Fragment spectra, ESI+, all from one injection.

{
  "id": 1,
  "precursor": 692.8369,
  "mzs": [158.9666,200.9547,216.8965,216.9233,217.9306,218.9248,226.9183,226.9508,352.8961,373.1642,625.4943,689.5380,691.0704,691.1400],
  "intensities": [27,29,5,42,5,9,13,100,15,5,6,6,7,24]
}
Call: Likely inorganic or metal-containing ion. Observed at 9.1 min.

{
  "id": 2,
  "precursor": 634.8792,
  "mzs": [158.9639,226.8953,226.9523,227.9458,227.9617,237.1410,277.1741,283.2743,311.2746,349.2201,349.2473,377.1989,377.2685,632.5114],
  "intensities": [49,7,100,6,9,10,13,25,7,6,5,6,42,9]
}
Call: Likely inorganic or metal-containing ion. This scan alone may not settle the call. Observed at 9.2 min.

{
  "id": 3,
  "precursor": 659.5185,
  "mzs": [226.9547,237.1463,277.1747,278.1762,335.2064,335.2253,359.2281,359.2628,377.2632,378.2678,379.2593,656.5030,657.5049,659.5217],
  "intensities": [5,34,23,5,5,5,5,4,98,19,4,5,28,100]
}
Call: Ion formula probably C39H72NaO6+. This scan alone may not settle the call. Observed at 9.2 min.

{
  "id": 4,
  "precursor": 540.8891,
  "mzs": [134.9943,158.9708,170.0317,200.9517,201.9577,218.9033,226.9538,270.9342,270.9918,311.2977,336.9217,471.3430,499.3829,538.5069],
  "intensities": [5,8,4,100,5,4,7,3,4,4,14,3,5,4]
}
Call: Likely inorganic or metal-containing ion. Observed at 9.3 min.

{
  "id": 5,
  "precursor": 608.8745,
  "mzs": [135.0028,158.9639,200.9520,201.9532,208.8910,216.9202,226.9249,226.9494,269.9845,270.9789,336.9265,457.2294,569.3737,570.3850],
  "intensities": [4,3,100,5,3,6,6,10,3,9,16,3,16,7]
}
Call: Likely inorganic or metal-containing ion. Observed at 9.4 min.

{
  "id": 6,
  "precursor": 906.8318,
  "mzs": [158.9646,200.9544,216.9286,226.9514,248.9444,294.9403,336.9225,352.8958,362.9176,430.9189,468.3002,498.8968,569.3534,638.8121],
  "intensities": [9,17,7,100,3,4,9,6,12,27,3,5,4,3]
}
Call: Likely salt cluster ion: C13H13O26Na14+. This scan alone may not settle the call. Observed at 9.4 min.

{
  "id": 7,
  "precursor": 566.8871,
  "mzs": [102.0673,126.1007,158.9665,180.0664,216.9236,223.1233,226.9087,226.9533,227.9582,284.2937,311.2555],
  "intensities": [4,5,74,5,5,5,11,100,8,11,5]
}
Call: Likely inorganic or metal-containing ion. Observed at 9.5 min.

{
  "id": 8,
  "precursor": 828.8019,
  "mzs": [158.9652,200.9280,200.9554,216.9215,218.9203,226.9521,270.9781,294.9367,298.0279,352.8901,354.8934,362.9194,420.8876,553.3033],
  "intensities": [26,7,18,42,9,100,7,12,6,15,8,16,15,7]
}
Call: Likely salt cluster ion: C11H11O22ClNa13+. Observed at 9.6 min.

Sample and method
Source given for the study: animalia
MS platform: maXis
Preparation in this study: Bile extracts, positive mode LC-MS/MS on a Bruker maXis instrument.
Method: positive mode LC-MS/MS, maXis
Material: bile
Project: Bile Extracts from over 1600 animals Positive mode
